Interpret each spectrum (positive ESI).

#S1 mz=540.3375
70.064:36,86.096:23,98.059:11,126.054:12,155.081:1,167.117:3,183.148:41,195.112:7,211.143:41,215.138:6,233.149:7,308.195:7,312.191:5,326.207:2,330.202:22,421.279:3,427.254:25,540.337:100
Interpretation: Tentatively CCC(C)C(N)C(=O)N1CCCC1C(=O)N1CCCC1C(=O)NC(CC(C)C)C(=O)NC(C(=O)O)C(C)O or a related isomer (C26H45N5O7, [M+H]+). Likely class: Polypeptides. Retention time: 265 s.
Assigned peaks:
- 70.064 = C4H8N+
- 86.096 = C5H12N+
- 98.059 = C5H8NO+
- 126.054 = C6H8NO2+
- 167.117 = C9H15N2O+
- 183.148 = C10H19N2O+
- 195.112 = C10H15N2O2+
- 211.143 = C11H19N2O2+
- 215.138 = C10H19N2O3+
- 233.149 = C10H21N2O4+
- 308.195 = C16H26N3O3+
- 312.191 = C15H26N3O4+
- 326.207 = C16H28N3O4+
- 421.279 = C22H37N4O4+
- 540.337 = precursor
Candidates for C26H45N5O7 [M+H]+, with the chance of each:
- CCC(C)C(N)C(=O)N1CCCC1C(=O)N1CCCC1C(=O)NC(CC(C)C)C(=O)NC(C(=O)O)C(C)O: 28%
- CCC(C)C(N)C(=O)N1CCCC1C(=O)N1CCCC1C(=O)NC(C(=O)NC(C(=O)O)C(C)O)C(C)CC (in silico): 3%
- CC(C)CC(N)C(=O)N1CCCC1C(=O)N1CCCC1C(=O)NC(CC(C)C)C(=O)NC(C(=O)O)C(C)O (in silico): 3%
- none of these: 66%

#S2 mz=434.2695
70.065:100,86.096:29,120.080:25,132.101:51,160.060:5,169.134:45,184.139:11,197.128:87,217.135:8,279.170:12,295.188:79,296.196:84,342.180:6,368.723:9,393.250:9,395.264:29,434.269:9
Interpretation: By mass alone: 86.096 C5H12N+, 70.065 C4H8N+. Commonly read as 86.096 (leucine or isoleucine immonium), 70.065 (proline immonium), though other structures fit. Retention time: 442 s.

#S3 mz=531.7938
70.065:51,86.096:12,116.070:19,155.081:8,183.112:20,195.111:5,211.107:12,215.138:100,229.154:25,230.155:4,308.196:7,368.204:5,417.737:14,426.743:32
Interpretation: By mass alone: 116.070 C5H10NO2+, 86.096 C5H12N+, 70.065 C4H8N+. Commonly read as 70.065 (proline immonium), though other structures fit. Retention time: 390 s.

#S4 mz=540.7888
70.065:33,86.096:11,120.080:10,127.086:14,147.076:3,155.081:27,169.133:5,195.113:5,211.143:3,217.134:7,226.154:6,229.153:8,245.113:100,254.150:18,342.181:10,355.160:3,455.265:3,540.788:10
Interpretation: By mass alone: 86.096 C5H12N+, 70.065 C4H8N+. Commonly read as 70.065 (proline immonium), though other structures fit. Retention time: 368 s.

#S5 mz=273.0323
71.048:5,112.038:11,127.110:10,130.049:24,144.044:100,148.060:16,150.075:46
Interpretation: Tentative composition C13H9N2O3S+. Retention time: 430 s.
Assigned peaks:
- 144.044 = C9H6NO+
Candidates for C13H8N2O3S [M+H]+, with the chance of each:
- Indolokine A5, O=C(O)c1csc(C(=O)c2c[nH]c3ccccc23)n1: 18%
- 1H-indole-3-carbonyl 1,3-thiazole-4-carboxylate, O=C(OC(=O)c1c[nH]c2ccccc12)c1cscn1: 9%
- none of these: 73%

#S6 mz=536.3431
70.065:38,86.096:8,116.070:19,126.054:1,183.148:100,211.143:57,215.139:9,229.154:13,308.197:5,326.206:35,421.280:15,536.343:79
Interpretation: Tentatively CCC(C)C(NC(=O)C1CCCN1C(=O)C(CC(C)C)NC(=O)C1CCCN1)C(=O)N1CCCC1C(=O)O or a related isomer (C27H45N5O6, [M+H]+). Likely class: Polypeptides. Retention time: 320 s.
Assigned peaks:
- 70.065 = C4H8N+
- 86.096 = C5H12N+
- 116.070 = C5H10NO2+
- 183.148 = C10H19N2O+
- 211.143 = C11H19N2O2+
- 215.139 = C10H19N2O3+
- 229.154 = C11H21N2O3+
- 308.197 = C16H26N3O3+
- 421.280 = C22H37N4O4+
- 536.343 = precursor
Candidates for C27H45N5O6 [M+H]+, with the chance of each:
- CCC(C)C(NC(=O)C1CCCN1C(=O)C(CC(C)C)NC(=O)C1CCCN1)C(=O)N1CCCC1C(=O)O: 41%
- CCC(C)C(NC(=O)C1CCCN1)C(=O)N1CCCC1C(=O)NC(CC(C)C)C(=O)N1CCCC1C(=O)O (in silico): 3%
- none of these: 56%

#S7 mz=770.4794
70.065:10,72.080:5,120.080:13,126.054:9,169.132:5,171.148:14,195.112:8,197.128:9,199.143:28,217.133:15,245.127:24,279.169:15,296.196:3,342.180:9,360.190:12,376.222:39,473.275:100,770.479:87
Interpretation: Likely formula C40H63N7O8 ([M+H]+, ion C40H64N7O8+). Retention time: 426 s.
Assigned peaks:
- 70.065 = C4H8N+
- 72.080 = C4H10N+
- 120.080 = C8H10N+
- 126.054 = C6H8NO2+
- 169.132 = C9H17N2O+
- 171.148 = C9H19N2O+
- 195.112 = C10H15N2O2+
- 197.128 = C10H17N2O2+
- 199.143 = C10H19N2O2+
- 217.133 = C13H17N2O+
- 245.127 = C14H17N2O2+
- 279.169 = C15H23N2O3+
- 770.479 = precursor
Candidates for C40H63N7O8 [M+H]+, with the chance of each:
- CC(C)CC(NC(=O)C(Cc1ccccc1)NC(=O)C1CCCN1C(=O)C1CCCN1C(=O)C(NC(=O)C(NC(=O)C(N)C(C)C)C(C)C)C(C)C)C(=O)O (in silico): 14%
- none of these: 86%

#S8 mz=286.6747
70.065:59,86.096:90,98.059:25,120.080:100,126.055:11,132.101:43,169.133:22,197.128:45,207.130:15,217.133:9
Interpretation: By mass alone: 86.096 C5H12N+, 70.065 C4H8N+. Commonly read as 86.096 (leucine or isoleucine immonium), 70.065 (proline immonium), though other structures fit. Retention time: 361 s.

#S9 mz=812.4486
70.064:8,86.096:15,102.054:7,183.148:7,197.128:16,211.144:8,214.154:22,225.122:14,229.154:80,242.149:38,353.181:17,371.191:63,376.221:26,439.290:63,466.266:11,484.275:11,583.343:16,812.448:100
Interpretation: Likely formula C36H61N9O12 ([M+H]+, ion C36H62N9O12+). This scan alone may not settle the call. Retention time: 291 s.
Assigned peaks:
- 70.064 = C4H8N+
- 86.096 = C5H12N+
- 102.054 = C4H8NO2+
- 183.148 = C10H19N2O+
- 197.128 = C10H17N2O2+
- 211.144 = C11H19N2O2+
- 214.154 = C10H20N3O2+
- 225.122 = C11H17N2O3+
- 229.154 = C11H21N2O3+
- 242.149 = C11H20N3O3+
- 812.448 = precursor

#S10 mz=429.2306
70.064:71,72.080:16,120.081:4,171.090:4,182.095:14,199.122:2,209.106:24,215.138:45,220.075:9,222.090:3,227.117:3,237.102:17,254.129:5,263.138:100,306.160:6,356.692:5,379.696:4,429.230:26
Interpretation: By mass alone: 72.080 C4H10N+, 70.064 C4H8N+. Commonly read as 70.064 (proline immonium), though other structures fit. Retention time: 336 s.

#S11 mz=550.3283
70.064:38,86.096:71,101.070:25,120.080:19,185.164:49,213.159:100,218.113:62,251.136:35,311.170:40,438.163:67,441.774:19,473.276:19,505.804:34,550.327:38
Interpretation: By mass alone: 101.070 C4H9N2O+, 86.096 C5H12N+, 70.064 C4H8N+. Commonly read as 86.096 (leucine or isoleucine immonium), 70.064 (proline immonium), though other structures fit. Retention time: 431 s.

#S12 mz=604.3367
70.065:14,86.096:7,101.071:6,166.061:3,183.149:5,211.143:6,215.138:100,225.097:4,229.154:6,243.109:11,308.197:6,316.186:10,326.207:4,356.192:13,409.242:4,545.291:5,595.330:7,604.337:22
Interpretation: By mass alone: 101.071 C4H9N2O+, 86.096 C5H12N+, 70.065 C4H8N+. Retention time: 315 s.

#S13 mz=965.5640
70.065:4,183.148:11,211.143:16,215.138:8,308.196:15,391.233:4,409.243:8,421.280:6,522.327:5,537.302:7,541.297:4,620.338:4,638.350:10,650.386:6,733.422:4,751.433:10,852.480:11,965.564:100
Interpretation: Tentatively CCC(C)C(N)C(=O)N1CCCC1C(=O)N1CCCC1C(=O)NC(CC(C)C)C(=O)NC(C(=O)NC(CCC(N)=O)C(=O)NC(C(=O)N1CCCC1C(=O)NC(C(=O)O)C(C)C)C(C)O)C(C)O or a related isomer (C45H76N10O13, [M+H]+). Likely class: Polypeptides. Retention time: 325 s.
Assigned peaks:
- 70.065 = C4H8N+
- 183.148 = C10H19N2O+
- 211.143 = C11H19N2O2+
- 215.138 = C10H19N2O3+
- 965.564 = precursor
Candidates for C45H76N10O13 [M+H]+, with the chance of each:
- CCC(C)C(N)C(=O)N1CCCC1C(=O)N1CCCC1C(=O)NC(CC(C)C)C(=O)NC(C(=O)NC(CCC(N)=O)C(=O)NC(C(=O)N1CCCC1C(=O)NC(C(=O)O)C(C)C)C(C)O)C(C)O: 51%
- none of these: 49%

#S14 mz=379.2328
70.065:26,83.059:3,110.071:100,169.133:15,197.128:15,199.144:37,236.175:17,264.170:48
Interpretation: Likely formula C19H30N4O4 ([M+H]+, ion C19H31N4O4+). Likely class: Carboxylic acids and derivatives. Retention time: 369 s.
Assigned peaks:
- 70.065 = C4H8N+
- 110.071 = C5H8N3+
- 169.133 = C9H17N2O+
- 197.128 = C10H17N2O2+
- 199.144 = C10H19N2O2+
- 236.175 = C13H22N3O+
- 264.170 = C14H22N3O2+
Candidates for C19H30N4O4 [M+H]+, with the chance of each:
- CCCCCCCC(=O)NC(Cc1cnc[nH]1)C(=O)N1CCCC1C(=O)O (in silico): 19%
- none of these: 81%

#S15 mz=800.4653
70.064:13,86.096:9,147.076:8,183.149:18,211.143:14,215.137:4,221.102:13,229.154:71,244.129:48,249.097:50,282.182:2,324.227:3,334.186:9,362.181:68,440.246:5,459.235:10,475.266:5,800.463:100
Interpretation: By mass alone: 86.096 C5H12N+, 70.064 C4H8N+. Commonly read as 70.064 (proline immonium), though other structures fit. Retention time: 405 s.

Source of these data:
Organism: Burkholderia cenocepacia
Acquired on: impact II
This injection: time: 48 h; extract: C18 solid-phase extraction; dose: 30 uM; strain: K56-2; medium: LB
Dataset: Burkholderia trimethoprim SCFM2vsLB
Tags: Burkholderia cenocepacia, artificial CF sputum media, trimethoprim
